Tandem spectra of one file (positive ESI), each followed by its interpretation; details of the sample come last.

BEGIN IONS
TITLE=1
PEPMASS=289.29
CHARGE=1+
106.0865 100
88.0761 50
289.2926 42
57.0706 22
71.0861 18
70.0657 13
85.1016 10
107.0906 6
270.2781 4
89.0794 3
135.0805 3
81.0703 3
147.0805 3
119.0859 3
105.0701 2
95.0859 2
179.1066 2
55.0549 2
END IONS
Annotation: Low-mass fragments fit 88.0761 C4H10NO+, 85.1016 C6H13+, 71.0861 C5H11+, 70.0657 C4H8N+. Eluted at 271 s.

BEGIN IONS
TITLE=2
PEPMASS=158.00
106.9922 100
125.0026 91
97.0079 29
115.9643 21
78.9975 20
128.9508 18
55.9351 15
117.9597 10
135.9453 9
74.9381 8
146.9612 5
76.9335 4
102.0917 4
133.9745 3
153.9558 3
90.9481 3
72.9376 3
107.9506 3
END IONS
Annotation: Likely inorganic or metal-containing ion. This scan alone may not settle the call. Confidence 0.78. Eluted at 272 s.

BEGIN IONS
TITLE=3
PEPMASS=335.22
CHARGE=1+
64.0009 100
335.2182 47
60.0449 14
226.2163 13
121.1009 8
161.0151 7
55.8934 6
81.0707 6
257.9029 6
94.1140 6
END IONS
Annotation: Low-mass fragments fit 60.0449 C2H6NO+. Eluted at 272 s.

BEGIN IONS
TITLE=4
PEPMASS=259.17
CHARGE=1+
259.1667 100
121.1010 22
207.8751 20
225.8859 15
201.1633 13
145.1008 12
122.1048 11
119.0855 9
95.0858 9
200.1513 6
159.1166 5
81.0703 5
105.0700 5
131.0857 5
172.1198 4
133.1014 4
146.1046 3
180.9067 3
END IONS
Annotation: Low-mass fragments fit 159.1166 C12H15+, 133.1014 C10H13+, 131.0857 C10H11+, 119.0855 C9H11+, 105.0700 C8H9+, 95.0858 C7H11+, 81.0703 C6H9+. Eluted at 275 s.

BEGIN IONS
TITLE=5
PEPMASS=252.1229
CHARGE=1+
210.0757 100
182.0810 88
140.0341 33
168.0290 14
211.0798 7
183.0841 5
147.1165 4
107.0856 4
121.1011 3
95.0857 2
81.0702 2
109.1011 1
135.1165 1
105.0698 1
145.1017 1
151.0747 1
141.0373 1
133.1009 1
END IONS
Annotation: Low-mass fragments fit 140.0341 C6H6NO3+. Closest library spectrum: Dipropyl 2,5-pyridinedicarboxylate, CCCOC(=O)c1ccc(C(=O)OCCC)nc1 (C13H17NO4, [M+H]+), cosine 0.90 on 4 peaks; too weak to name it. Eluted at 275 s.

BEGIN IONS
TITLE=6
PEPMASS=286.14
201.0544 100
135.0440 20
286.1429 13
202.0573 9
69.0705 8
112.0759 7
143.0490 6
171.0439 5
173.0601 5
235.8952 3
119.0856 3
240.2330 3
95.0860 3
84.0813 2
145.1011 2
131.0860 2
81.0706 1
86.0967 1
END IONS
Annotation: Low-mass fragments fit 112.0759 C6H10NO+, 69.0705 C5H9+. Eluted at 276 s.

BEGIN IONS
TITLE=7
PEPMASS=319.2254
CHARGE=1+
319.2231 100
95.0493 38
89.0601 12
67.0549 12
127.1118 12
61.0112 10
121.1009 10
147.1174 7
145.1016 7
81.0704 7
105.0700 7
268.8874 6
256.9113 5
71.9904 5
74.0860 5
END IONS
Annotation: Low-mass fragments fit 147.1174 C11H15+, 145.1016 C11H13+, 127.1118 C8H15O+, 105.0700 C8H9+, 95.0493 C6H7O+, 89.0601 C4H9O2+, 81.0704 C6H9+, 67.0549 C5H7+. Possible markers: 89.0601 (polyethylene glycol unit). Eluted at 276 s.

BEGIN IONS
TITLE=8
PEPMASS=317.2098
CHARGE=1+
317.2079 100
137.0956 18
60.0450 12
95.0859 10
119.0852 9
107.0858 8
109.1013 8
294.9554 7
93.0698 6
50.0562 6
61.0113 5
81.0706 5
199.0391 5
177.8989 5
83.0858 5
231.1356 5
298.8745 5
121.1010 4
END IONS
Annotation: Low-mass fragments fit 119.0852 C9H11+, 109.1013 C8H13+, 107.0858 C8H11+, 95.0859 C7H11+, 93.0698 C7H9+, 83.0858 C6H11+, 81.0706 C6H9+, 60.0450 C2H6NO+. Eluted at 280 s.

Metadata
Source: Euphorbiaceae
Instrument: Q-Exactive Plus
Preparation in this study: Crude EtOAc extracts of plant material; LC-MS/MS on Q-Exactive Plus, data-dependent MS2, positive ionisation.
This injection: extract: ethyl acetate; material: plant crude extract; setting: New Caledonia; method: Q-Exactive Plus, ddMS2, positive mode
Project: New Caledonian Euphorbiaceae part2
